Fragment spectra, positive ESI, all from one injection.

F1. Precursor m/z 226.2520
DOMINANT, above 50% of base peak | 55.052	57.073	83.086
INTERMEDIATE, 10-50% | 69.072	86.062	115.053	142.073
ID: Ion formula C15H32N+; adduct and structure open. A better scan would help confirm this. Much of the strong signal is not assigned to this ion. Eluted at 133 s.

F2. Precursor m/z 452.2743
DOMINANT, above 50% of base peak | 69.069 [C5H9+]
INTERMEDIATE, 10-50% | 55.054 [C4H7+]	57.033 [C3H5O+]	57.068	59.047	62.057	71.083	107.083	121.100 [C9H13+]	280.260 [C18H34NO+]
ID: Likely formula C21H42NO7P ([M+H]+, ion C21H43NO7P+). A better scan would help confirm this. Eluted at 125 s.

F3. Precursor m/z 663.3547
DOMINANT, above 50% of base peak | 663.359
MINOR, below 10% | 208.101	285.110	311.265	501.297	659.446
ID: Best ion formula, uncertain: C31H52N4NaO10+. Another ion of the same compound would help confirm this. Eluted at 125 s.

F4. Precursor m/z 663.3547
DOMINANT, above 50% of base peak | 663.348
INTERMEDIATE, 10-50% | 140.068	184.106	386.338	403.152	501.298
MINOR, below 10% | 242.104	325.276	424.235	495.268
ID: Best ion formula, uncertain: C31H52N4NaO10+. Another ion of the same compound would help confirm this. Eluted at 125 s.

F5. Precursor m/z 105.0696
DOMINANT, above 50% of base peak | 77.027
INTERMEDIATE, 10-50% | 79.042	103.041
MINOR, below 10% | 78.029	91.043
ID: Best ion formula, uncertain: C8H9+. Eluted at 120 s.

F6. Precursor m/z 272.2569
DOMINANT, above 50% of base peak | 226.252 [C15H32N+ loss of CH2O2]
INTERMEDIATE, 10-50% | 71.087	83.086 [C6H11+]	128.058	218.123	227.252
MINOR, below 10% | 55.054 [C4H7+]	57.070 [C4H9+]	129.836	204.082
ID: Ion formula C16H34NO2+; adduct and structure open. A better scan would help confirm this. Eluted at 133 s.
Structure candidates, most likely first: 16-Hexadecanolide, O=C1CCCCCCCCCCCCCCCO1 as [M+NH4]+ (0.30) | 3-dehydrohexadecasphinganine, CCCCCCCCCCCCCC(=O)C(N)CO as [M+H]+ (0.04) | 2-aminohexadecanoic acid, CCCCCCCCCCCCCCC(N)C(=O)O as [M+H]+ (0.03) | none of these (0.63)

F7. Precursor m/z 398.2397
DOMINANT, above 50% of base peak | 398.243 [C21H33N3NaO3+ precursor]
INTERMEDIATE, 10-50% | 81.033 [C5H5O+]	325.130
MINOR, below 10% | 57.031	57.069 [C4H9+]	163.100	259.109 [C14H15N2O3+]
ID: Likely formula C21H33N3O3 ([M+Na]+, ion C21H33N3NaO3+). Another ion of the same compound would help confirm this. Eluted at 127 s.

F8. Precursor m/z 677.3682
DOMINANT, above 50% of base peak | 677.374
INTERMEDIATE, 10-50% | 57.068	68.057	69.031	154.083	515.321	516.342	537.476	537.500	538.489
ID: Low-mass fragments fit 57.068 C4H9+. Eluted at 130 s.

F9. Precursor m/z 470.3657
DOMINANT, above 50% of base peak | 57.068 [C4H9+]	85.100 [C6H13+]	89.059 [C4H9O2+]
INTERMEDIATE, 10-50% | 90.063	117.091 [C6H13O2+]	123.082	133.086 [C6H13O3+]	140.067	151.096 [C6H15O4+]	287.140
ID: Best ion formula, uncertain: C23H52NO8+. Eluted at 135 s.
Structure candidates for C23H48O8 [M+NH4]+, most likely first: CCCCCCCCCOCCOCCOCCOCCOCCOCCOCCO (0.38) | CCCCCCCCCC(O)COCCOCCOCCOCCOCCOCCO (0.04) | none of these (0.58)

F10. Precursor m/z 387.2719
DOMINANT, above 50% of base peak | 57.068 [C4H9+]	69.068 [C5H9+]	91.056	105.069 [C8H9+]
INTERMEDIATE, 10-50% | 55.055 [C4H7+]	56.048	58.073	81.032 [C5H5O+]	101.095 [C6H13O+]	292.104
ID: Best ion formula, uncertain: C21H39O6+. Eluted at 125 s.

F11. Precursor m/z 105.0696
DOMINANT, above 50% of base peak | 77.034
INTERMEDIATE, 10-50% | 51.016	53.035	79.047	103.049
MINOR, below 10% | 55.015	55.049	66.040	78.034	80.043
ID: Best ion formula, uncertain: C8H9+. A better scan would help confirm this. Much of the strong signal is not assigned to this ion. Eluted at 122 s.

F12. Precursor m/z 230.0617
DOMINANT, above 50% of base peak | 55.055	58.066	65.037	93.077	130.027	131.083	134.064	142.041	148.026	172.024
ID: Low-mass fragments fit 58.066 C3H8N+, 55.055 C4H7+. Eluted at 130 s.

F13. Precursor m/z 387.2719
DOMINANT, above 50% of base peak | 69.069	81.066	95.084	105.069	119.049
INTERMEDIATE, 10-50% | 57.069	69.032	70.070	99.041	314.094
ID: Best ion formula, uncertain: C21H39O6+. Much of the strong signal is not assigned to this ion. Eluted at 125 s.

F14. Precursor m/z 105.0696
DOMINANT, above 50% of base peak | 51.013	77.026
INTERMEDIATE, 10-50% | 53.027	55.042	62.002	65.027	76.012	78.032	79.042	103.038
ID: Ion formula C8H9+; adduct and structure open. A better scan would help confirm this. Much of the strong signal is not assigned to this ion. Eluted at 120 s.

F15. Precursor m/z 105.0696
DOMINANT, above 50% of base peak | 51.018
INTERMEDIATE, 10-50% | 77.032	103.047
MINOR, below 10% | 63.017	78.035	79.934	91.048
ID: Best ion formula, uncertain: C8H9+. A better scan would help confirm this. Much of the strong signal is not assigned to this ion. Eluted at 122 s.

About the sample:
Organism or sample type: Antarctic bacteria
MS platform: Agilent QTOF
Treatment: untreated control
Medium: YEME
Title: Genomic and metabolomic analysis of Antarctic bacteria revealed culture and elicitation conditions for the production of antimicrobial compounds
